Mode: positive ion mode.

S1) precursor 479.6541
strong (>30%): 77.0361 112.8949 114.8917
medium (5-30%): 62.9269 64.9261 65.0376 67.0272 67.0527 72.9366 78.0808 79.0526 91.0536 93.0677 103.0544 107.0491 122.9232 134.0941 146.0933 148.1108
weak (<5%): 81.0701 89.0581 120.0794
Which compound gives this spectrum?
Small ions: 107.0491 C7H7O+, 103.0544 C8H7+. Observed at 8.6 min.

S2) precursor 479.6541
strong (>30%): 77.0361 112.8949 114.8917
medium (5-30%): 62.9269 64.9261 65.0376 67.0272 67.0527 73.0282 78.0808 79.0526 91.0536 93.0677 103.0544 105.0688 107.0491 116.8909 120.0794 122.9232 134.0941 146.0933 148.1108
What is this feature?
Small ions: 107.0491 C7H7O+, 103.0544 C8H7+, 73.0282 C3H5O2+. Observed at 8.6 min.

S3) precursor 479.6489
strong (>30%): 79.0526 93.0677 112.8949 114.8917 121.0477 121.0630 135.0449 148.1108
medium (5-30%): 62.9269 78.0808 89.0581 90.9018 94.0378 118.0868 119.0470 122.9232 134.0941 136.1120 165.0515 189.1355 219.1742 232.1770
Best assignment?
Small ions: 136.1120 C9H14N+, 118.0868 C5H12NO2+. Observed at 8.6 min.

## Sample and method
Run type: blank
Method: in-house method, reversed-phase LC-HRMS
Repository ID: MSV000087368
